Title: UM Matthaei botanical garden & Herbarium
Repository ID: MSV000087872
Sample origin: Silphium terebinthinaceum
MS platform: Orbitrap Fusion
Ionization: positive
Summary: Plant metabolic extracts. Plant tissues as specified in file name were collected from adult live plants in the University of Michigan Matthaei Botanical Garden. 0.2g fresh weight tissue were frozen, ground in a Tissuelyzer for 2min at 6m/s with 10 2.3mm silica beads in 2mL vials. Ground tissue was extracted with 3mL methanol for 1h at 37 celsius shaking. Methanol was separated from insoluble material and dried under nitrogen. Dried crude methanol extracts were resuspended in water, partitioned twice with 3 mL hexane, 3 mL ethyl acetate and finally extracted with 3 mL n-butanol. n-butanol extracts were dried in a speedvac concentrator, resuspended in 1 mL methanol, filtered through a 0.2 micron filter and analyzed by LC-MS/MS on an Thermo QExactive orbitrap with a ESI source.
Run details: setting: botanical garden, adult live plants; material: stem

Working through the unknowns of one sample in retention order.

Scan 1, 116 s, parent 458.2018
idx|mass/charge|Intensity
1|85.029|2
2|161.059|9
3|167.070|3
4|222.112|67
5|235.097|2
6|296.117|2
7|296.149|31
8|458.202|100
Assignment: Ion formula probably C21H32NO10+.
Fragment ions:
- 161.059 = C10H9O2+
- 167.070 = C9H11O3+
- 222.112 = C12H16NO3+
- 296.149 = C15H22NO5+ loss of C6H10O5
- 458.202 = C21H32NO10+ (precursor)

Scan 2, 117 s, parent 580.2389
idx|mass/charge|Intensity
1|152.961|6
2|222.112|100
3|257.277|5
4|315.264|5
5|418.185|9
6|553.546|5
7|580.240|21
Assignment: Ion formula probably C28H38NO12+. This ion alone may not settle the call.
Fragment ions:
- 222.112 = C12H16NO3+
- 418.185 = C22H28NO7+ loss of C6H10O5
- 580.240 = C28H38NO12+ (precursor)

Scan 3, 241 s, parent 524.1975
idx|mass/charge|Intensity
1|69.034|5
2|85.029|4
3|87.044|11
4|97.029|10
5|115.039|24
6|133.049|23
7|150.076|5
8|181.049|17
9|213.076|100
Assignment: [M+NH4]+ of C21H30O14; a weak lead is COC(=O)c1cc(OC)c(OC2OC(CO)C(O)C(O)C2OC2OCC(O)(CO)C2O)c(OC)c1 or something close to it. Class: Tannins.
Fragment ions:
- 69.034 = C4H5O+
- 87.044 = C4H7O2+
- 97.029 = C5H5O2+
- 115.039 = C5H7O3+
- 133.049 = C5H9O4+
- 150.076 = C5H12NO4+
- 181.049 = C9H9O4+
- 213.076 = C10H13O5+

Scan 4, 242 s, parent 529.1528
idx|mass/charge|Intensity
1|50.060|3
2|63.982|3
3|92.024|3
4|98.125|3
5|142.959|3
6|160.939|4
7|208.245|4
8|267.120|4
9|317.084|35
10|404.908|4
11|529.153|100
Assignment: Ion formula probably C21H30NaO14+.
Fragment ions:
- 142.959 = C2NaO6+
- 267.120 = C12H20NaO5+
- 317.084 = C11H18NaO9+
- 529.153 = C21H30NaO14+ (precursor)

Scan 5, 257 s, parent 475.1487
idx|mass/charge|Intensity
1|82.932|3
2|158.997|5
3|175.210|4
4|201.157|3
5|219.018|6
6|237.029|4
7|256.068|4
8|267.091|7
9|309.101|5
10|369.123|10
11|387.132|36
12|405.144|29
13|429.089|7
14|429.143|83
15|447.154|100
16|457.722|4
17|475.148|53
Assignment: Precursor loses CO to 447.154, CH2O2 to 429.143. Tentative formulas, best first: C18H27N4O9S+ (82% of fragment height); C24H24N2NaO7+ (78% of fragment height).

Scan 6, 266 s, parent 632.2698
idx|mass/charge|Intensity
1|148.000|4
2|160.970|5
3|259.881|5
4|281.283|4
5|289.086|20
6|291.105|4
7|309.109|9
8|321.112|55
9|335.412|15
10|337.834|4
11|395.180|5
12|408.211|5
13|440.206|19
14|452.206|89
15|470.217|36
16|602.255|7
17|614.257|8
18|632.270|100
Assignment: C32H42NO12+; most likely C32H41NO12 as [M+H]+. No structure assigned.
Fragment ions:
- 289.086 = C19H13O3+
- 321.112 = C20H17O4+
- 440.206 = C25H30NO6+ loss of C7H12O6
- 452.206 = C26H30NO6+ loss of C6H12O6
- 470.217 = C26H32NO7+ loss of C6H10O5
- 614.257 = C32H40NO11+ loss of H2O
- 632.270 = C32H42NO12+ (precursor)

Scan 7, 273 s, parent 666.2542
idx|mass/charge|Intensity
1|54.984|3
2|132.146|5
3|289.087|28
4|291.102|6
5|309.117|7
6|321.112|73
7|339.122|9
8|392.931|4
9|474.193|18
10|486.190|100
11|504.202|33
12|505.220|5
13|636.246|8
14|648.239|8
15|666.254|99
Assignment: Ion formula probably C35H40NO12+.
Fragment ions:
- 289.087 = C19H13O3+
- 291.102 = C19H15O3+
- 321.112 = C20H17O4+
- 339.122 = C20H19O5+
- 474.193 = C28H28NO6+ loss of C7H12O6
- 486.190 = C29H28NO6+ loss of C6H12O6
- 504.202 = C29H30NO7+ loss of C6H10O5
- 505.220 = C30H33O7+ loss of C5H7NO5
- 636.246 = C34H38NO11+ loss of CH2O
- 666.254 = C35H40NO12+ (precursor)

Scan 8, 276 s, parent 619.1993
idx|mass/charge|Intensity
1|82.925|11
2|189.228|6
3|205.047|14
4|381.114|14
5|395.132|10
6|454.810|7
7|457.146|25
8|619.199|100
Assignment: The ion is C30H35O14+. This scan alone may not settle the call.

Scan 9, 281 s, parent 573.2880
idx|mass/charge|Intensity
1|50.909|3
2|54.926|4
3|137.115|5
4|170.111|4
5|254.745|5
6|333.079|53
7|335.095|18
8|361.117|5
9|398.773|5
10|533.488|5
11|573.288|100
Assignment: Ion formula probably C26H46NaO12+.
Fragment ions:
- 333.079 = C11H18NaO10+
- 335.095 = C11H20NaO10+
- 573.288 = C26H46NaO12+ (precursor)

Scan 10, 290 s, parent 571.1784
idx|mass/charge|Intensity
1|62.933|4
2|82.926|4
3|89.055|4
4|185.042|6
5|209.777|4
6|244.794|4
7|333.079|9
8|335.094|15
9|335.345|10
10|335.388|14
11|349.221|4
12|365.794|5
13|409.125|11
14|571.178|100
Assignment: Ion formula probably C27H32NaO12+.

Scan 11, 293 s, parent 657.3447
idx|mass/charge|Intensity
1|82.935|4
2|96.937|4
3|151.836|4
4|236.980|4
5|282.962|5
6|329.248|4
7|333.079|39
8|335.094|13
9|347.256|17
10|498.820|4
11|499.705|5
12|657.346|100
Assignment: Ion formula probably C31H54NaO13+.
Fragment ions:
- 329.248 = C22H33O2+
- 333.079 = C11H18NaO10+
- 335.094 = C11H20NaO10+
- 347.256 = C20H36NaO3+
- 657.346 = C31H54NaO13+ (precursor)

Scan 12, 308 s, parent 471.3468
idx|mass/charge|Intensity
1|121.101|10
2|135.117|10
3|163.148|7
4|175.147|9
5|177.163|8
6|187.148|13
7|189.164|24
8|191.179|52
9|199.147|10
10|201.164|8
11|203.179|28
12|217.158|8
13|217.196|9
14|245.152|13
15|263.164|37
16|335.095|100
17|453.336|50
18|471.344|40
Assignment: C30H47O4+; most likely C30H46O4 as [M+H]+. No structure assigned.
Fragment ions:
- 121.101 = C9H13+
- 135.117 = C10H15+
- 163.148 = C12H19+
- 187.148 = C14H19+
- 189.164 = C14H21+
- 191.179 = C14H23+
- 199.147 = C15H19+
- 201.164 = C15H21+
- 203.179 = C15H23+
- 217.196 = C16H25+
- 263.164 = C16H23O3+
- 453.336 = C30H45O3+ loss of H2O
- 471.344 = C30H47O4+ (precursor)

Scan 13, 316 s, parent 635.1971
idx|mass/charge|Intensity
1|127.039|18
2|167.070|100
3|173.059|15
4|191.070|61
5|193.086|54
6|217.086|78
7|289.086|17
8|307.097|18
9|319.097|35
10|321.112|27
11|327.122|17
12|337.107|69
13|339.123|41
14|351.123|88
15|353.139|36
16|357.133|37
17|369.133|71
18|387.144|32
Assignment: Ion formula probably C30H35O15+.
Fragment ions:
- 127.039 = C6H7O3+
- 167.070 = C9H11O3+
- 173.059 = C11H9O2+
- 191.070 = C11H11O3+
- 193.086 = C11H13O3+
- 217.086 = C13H13O3+
- 289.086 = C19H13O3+
- 307.097 = C19H15O4+
- 319.097 = C20H15O4+
- 321.112 = C20H17O4+
- 327.122 = C19H19O5+
- 337.107 = C20H17O5+
- 339.123 = C20H19O5+
- 351.123 = C21H19O5+
- 353.139 = C21H21O5+
- 357.133 = C20H21O6+
- 369.133 = C21H21O6+
- 387.144 = C21H23O7+
Candidates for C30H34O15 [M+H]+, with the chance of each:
- COc1cc(C2Oc3c(OC)cc(C=CC=O)cc3C2COC2OC(COC(=O)CC(=O)O)C(O)C(O)C2O)cc(OC)c1O (in silico), p=13%
- none of these, p=87%

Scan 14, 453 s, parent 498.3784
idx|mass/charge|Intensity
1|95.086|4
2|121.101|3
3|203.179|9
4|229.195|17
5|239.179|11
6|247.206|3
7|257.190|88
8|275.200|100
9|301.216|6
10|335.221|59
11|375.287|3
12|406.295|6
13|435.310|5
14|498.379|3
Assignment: Ion formula probably C28H52NO6+. This ion alone may not settle the call. Some main peaks are unassigned, so the spectrum may be mixed.

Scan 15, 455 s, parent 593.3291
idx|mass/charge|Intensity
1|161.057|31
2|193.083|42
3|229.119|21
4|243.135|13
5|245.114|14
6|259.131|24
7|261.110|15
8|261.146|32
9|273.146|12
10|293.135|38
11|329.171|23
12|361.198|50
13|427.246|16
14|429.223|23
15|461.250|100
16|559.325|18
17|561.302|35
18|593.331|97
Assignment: C30H50NaO10+; most likely C30H50O10 as [M+Na]+. No structure assigned. This ion alone may not settle the call.
Fragment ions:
- 161.057 = C8H10NaO2+
- 193.083 = C9H14NaO3+
- 229.119 = C13H18NaO2+
- 243.135 = C14H20NaO2+
- 245.114 = C13H18NaO3+
- 259.131 = C14H20NaO3+
- 261.110 = C13H18NaO4+
- 261.146 = C14H22NaO3+
- 273.146 = C15H22NaO3+
- 293.135 = C14H22NaO5+
- 329.171 = C18H26NaO4+
- 361.198 = C19H30NaO5+
- 427.246 = C24H36NaO5+ loss of C6H14O5
- 429.223 = C23H34NaO6+ loss of C7H16O4
- 461.250 = C24H38NaO7+ loss of C6H12O3
- 561.302 = C29H46NaO9+ loss of CH4O
- 593.331 = C30H50NaO10+ (precursor)

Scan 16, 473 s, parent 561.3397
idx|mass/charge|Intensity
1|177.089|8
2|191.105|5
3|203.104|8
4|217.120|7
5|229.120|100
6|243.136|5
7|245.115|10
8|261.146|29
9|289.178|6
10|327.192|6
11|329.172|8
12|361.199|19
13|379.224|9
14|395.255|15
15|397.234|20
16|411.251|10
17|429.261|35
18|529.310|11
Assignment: Ion formula probably C30H50NaO8+. This ion alone may not settle the call.
Fragment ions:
- 177.089 = C9H14NaO2+
- 191.105 = C10H16NaO2+
- 203.104 = C11H16NaO2+
- 217.120 = C12H18NaO2+
- 229.120 = C13H18NaO2+
- 243.136 = C14H20NaO2+
- 245.115 = C13H18NaO3+
- 261.146 = C14H22NaO3+
- 289.178 = C16H26NaO3+
- 327.192 = C19H28NaO3+
- 329.172 = C18H26NaO4+
- 361.199 = C19H30NaO5+
- 395.255 = C24H36NaO3+ loss of C6H14O5
- 397.234 = C23H34NaO4+ loss of C7H16O4
- 411.251 = C24H36NaO4+ loss of C6H14O4
- 429.261 = C24H38NaO5+ loss of C6H12O3

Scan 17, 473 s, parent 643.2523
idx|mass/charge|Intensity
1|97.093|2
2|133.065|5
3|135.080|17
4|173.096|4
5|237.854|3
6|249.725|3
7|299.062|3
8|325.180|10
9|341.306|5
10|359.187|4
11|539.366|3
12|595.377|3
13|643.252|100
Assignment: Tentative formulas, best first: C30H44O13P+ (68% of fragment height).
